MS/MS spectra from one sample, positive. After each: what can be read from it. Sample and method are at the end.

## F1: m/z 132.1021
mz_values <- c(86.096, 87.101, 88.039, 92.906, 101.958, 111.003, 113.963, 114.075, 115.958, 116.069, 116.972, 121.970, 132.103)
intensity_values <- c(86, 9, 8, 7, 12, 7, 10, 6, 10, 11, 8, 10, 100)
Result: Losses from the precursor: CH2O2 to 86.096. Tentative formulas, best first: C6H14NO2+ (score 0.51, explains 37%). The first would be C6H13NO2 as [M+H]+. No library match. Retention 5.5 min.

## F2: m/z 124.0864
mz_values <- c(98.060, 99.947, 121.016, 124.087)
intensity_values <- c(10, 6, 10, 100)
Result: Best ion formula, uncertain: C6H10N3+. Retention 5.8 min.

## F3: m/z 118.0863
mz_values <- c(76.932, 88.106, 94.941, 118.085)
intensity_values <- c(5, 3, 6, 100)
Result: Best ion formula, uncertain: C5H12NO2+. Retention 5.9 min.

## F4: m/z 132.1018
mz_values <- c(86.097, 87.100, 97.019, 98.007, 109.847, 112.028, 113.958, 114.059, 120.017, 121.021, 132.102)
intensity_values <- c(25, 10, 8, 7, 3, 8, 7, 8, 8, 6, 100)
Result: Losses from the precursor: CH2O2 to 86.097. C6H14NO2+; most likely C6H13NO2 as [M+H]+. No structure assigned. Retention 6.1 min.

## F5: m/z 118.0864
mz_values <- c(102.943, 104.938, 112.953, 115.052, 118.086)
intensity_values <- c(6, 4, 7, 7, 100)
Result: Best ion formula, uncertain: C5H12NO2+. Retention 6.4 min.

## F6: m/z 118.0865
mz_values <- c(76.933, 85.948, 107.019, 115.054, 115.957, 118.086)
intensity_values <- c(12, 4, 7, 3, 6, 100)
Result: Best ion formula, uncertain: C5H12NO2+. A better scan would help confirm this. Retention 6.4 min.

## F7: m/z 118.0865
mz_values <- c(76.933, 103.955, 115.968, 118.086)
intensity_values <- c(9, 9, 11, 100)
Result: Best ion formula, uncertain: C5H12NO2+. Retention 6.4 min.

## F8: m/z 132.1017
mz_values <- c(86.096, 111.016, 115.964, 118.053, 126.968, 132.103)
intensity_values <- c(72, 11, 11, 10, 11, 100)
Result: Losses from the precursor: CH2O2 to 86.096. Tentative formulas, best first: C6H14NO2+ (score 0.14, explains 39%). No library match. Retention 6.6 min.

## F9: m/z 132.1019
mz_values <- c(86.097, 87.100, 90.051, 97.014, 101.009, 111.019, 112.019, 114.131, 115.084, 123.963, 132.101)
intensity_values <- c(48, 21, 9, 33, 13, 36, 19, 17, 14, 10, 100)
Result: Losses from the precursor: CH2O2 to 86.097. C6H14NO2+; most likely C6H13NO2 as [M+H]+. No structure assigned. Retention 7.7 min.

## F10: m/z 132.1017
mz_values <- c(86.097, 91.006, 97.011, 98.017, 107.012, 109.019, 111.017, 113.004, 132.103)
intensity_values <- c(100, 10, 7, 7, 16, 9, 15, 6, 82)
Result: Losses from the precursor: CH2O2 to 86.097. C6H14NO2+; most likely C6H13NO2 as [M+H]+. No structure assigned. Likely class: Carboxylic acids and derivatives. A better scan would help confirm this. (p = 0.90). Retention 7.7 min.
Possible structures for C6H13NO2 [M+H]+ (probability): Leucine, CC(C)CC(N)C(=O)O 0.08; Isoleucine, CCC(C)C(N)C(=O)O 0.03; not listed 0.89

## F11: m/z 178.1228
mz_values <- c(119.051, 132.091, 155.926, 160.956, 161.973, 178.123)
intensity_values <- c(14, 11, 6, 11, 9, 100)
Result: Composition C11H16NO+; not identified further. A better scan would help confirm this. Retention 7.7 min.

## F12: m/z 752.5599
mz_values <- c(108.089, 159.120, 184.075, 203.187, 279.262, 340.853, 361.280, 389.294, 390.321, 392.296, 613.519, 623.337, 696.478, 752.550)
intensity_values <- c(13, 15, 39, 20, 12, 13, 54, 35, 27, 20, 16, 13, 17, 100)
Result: Best ion formula, uncertain: C43H79NO7P+. Retention 8.0 min.

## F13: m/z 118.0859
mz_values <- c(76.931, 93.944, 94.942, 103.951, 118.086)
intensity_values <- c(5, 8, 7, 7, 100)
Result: Best ion formula, uncertain: C5H12NO2+. Retention 8.1 min.

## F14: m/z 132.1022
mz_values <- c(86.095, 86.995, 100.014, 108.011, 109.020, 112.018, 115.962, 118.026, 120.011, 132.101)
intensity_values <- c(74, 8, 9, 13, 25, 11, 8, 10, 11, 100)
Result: Composition C6H14NO2+; not identified further. A better scan would help confirm this. Retention 8.2 min.

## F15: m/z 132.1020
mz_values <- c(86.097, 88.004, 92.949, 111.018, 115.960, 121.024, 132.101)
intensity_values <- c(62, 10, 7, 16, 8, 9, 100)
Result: Losses from the precursor: CH2O2 to 86.097. [M+H]+ of C6H13NO2; a weak lead is Leucine, CC(C)CC(N)C(=O)O or something close to it. A better scan would help confirm this. (p = 0.57). Retention 8.2 min.
Possible structures for C6H13NO2 [M+H]+ (probability): Leucine, CC(C)CC(N)C(=O)O 0.57; Isoleucine, CCC(C)C(N)C(=O)O 0.07; not listed 0.36

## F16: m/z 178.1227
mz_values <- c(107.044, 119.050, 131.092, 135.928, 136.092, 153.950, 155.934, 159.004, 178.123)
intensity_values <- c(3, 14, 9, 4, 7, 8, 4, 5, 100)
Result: Best ion formula, uncertain: C11H16NO+. Retention 8.3 min.

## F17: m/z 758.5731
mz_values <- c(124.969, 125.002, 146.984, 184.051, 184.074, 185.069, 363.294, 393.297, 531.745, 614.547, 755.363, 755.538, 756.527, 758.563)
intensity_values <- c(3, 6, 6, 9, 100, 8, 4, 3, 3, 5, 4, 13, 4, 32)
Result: C42H81NO8P+; most likely C42H80NO8P as [M+H]+. No structure assigned. A better scan would help confirm this. (p = 0.79). Retention 8.4 min.

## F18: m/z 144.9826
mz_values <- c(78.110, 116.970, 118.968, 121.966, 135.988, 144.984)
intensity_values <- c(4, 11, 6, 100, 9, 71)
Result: Best ion formula, uncertain: C5H2N2NaS+. A better scan would help confirm this. Much of the strong signal is not assigned to this ion. Retention 8.7 min.

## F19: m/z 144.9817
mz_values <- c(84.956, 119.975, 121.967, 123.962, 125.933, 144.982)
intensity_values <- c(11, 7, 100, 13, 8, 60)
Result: Best ion formula, uncertain: C5H2N2NaS+. A better scan would help confirm this. Much of the strong signal is not assigned to this ion. Retention 8.7 min.

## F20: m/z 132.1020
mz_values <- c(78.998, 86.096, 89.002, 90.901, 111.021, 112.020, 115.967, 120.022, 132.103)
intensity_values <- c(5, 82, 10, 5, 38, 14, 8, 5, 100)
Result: Losses from the precursor: CH2O2 to 86.096. [M+H]+ of C6H13NO2; a weak lead is Leucine, CC(C)CC(N)C(=O)O or something close to it. Likely class: Carboxylic acids and derivatives. A better scan would help confirm this. (p = 0.58). Retention 8.8 min.
Possible structures for C6H13NO2 [M+H]+ (probability): Leucine, CC(C)CC(N)C(=O)O 0.58; Isoleucine, CCC(C)C(N)C(=O)O 0.08; not listed 0.34

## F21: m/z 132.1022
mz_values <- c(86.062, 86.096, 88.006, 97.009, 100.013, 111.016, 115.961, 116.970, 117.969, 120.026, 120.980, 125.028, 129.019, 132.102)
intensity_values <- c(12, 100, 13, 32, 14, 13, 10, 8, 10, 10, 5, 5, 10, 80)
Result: Losses from the precursor: CH2O2 to 86.096. Composition C6H14NO2+; not identified further. A better scan would help confirm this. Retention 8.8 min.

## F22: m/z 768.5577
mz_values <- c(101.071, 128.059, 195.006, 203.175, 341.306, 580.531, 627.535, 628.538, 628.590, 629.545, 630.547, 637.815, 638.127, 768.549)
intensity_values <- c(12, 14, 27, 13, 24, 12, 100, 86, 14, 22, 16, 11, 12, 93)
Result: Losses from the precursor: C2H8NO4P to 627.535. A weak lead: PE 38:4, C43H78NO8P, [M+H]+. (p = 0.57). Retention 8.8 min.

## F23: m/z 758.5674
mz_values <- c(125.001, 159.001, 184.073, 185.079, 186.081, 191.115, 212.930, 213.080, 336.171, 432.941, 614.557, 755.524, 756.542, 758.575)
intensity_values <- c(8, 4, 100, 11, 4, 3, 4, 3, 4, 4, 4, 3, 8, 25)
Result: C42H81NO8P+; most likely C42H80NO8P as [M+H]+. No structure assigned. (p = 0.83). Retention 8.9 min.

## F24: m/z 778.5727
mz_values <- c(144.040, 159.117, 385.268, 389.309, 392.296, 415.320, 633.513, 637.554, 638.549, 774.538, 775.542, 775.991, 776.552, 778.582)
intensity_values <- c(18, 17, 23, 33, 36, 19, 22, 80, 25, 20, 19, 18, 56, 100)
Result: Losses from the precursor: C2H8NO4P to 637.554. Formula: undetermined. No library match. Retention 8.9 min.

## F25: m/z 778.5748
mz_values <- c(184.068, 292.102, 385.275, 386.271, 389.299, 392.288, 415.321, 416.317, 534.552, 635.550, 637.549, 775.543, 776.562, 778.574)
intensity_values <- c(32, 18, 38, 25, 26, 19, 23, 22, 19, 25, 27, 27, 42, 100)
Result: Best ion formula, uncertain: C45H81NO7P+. Retention 9.0 min.

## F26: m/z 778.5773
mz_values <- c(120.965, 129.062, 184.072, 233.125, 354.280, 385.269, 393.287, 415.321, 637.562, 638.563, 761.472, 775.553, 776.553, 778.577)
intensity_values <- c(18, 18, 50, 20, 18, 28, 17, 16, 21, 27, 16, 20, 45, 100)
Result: Best ion formula, uncertain: C45H81NO7P+. A better scan would help confirm this. Retention 9.0 min.

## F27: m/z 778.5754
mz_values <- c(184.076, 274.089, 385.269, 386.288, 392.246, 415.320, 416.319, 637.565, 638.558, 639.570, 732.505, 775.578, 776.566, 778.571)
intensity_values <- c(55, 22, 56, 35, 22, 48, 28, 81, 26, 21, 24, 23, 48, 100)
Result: Best ion formula, uncertain: C45H81NO7P+. Retention 9.2 min.

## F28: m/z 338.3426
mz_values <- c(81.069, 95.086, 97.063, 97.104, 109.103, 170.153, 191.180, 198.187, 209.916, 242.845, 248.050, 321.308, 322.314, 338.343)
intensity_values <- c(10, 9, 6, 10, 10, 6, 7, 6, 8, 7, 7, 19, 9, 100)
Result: Best ion formula, uncertain: C22H44NO+. Retention 9.3 min.

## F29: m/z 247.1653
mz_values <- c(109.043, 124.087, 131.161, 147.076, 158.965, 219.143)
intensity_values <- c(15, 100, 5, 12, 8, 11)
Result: Best ion formula, uncertain: C12H19N6+. A better scan would help confirm this. (p = 0.83). Retention 9.3 min.

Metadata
Mass spectrometer: maXis
Run type: blank
Project: CalTech murine model autism study 1st set
Keywords: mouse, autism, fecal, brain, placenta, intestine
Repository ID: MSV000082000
